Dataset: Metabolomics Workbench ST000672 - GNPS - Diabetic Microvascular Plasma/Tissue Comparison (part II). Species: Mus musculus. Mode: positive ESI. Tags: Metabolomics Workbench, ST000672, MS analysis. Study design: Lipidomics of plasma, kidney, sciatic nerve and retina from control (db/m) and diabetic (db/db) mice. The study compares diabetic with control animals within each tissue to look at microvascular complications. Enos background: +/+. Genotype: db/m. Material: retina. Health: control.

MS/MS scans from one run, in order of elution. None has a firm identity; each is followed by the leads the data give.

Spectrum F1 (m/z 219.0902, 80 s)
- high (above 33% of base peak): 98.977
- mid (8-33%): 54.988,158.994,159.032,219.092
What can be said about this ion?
Likely metal adduct ion.

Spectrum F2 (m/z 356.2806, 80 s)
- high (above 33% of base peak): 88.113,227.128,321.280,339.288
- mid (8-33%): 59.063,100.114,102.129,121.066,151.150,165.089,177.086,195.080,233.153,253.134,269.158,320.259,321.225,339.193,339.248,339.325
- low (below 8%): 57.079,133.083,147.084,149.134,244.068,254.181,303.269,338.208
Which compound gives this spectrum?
Neutral losses: 2 H2O to 320.259. Small ions: 102.129 C6H16N+.

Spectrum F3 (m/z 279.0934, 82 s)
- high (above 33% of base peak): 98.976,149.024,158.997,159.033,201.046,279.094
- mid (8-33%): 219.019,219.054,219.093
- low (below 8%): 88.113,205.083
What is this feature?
The ion is C18H16OP+. Much of the strong signal is not assigned to this ion.

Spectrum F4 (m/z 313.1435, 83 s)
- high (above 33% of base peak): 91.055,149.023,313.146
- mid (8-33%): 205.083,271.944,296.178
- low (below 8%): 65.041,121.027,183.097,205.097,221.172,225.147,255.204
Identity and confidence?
[M+H]+ of C19H20O4; a weak lead is Benzyl butyl phthalate, CCCCOC(=O)c1ccccc1C(=O)OCc1ccccc1 or something close to it. The call may need more than this one scan.
Peak formulas, by exact mass: m/z 91.055 C7H7+; m/z 149.023 C8H5O3+; m/z 313.146 C19H21O4+ (precursor)
Structure candidates for C19H20O4 [M+H]+, most likely first: Benzyl butyl phthalate, CCCCOC(=O)c1ccccc1C(=O)OCc1ccccc1 (0.54); none of these (0.46)

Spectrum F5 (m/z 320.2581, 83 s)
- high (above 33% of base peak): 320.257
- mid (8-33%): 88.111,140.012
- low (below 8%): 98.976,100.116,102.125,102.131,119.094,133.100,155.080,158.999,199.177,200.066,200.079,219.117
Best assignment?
Ion formula probably C20H34NO2+.

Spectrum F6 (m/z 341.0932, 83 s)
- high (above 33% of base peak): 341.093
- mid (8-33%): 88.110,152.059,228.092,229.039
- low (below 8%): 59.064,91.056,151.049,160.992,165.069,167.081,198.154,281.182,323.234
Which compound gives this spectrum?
Ion formula probably C19H18O4P+.

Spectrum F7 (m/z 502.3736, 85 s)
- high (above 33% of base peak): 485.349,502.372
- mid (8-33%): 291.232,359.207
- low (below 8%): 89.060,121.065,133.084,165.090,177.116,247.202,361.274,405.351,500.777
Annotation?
[M+NH4]+ of C27H48O7; a weak lead is CCCCCCCCCc1ccc(OCCOCCOCCOCCOCCOCCO)cc1 or something close to it. A better scan would help confirm this.
Peak formulas, by exact mass: m/z 121.065 C8H9O+; m/z 165.090 C10H13O2+; m/z 359.207 C18H31O7+; m/z 485.349 C27H49O7+ loss of NH3; m/z 502.372 C27H52NO7+ (precursor)
Structure candidates for C27H48O7 [M+NH4]+, most likely first: CCCCCCCCCc1ccc(OCCOCCOCCOCCOCCOCCO)cc1 (0.30); CCCCCCC(C)(C)c1ccc(OCCOCCOCCOCCOCCOCCO)cc1 (0.04); CCC(C)CCC(CC)c1ccc(OCCOCCOCCOCCOCCOCCO)cc1 (0.04); CCCCCC(C)(CC)c1ccc(OCCOCCOCCOCCOCCOCCO)cc1 (0.03); none of these (0.59)

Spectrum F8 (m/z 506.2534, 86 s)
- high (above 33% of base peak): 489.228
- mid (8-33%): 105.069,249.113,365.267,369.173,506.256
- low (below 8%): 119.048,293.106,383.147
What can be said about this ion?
Ion formula probably C30H36NO6+.
Peak formulas, by exact mass: m/z 105.069 C8H9+; m/z 119.048 C8H7O+; m/z 249.113 C14H17O4+; m/z 369.173 C25H23NO2+•; m/z 383.147 C22H23O6+; m/z 489.228 C30H33O6+ loss of NH3; m/z 506.256 C30H36NO6+ (precursor)
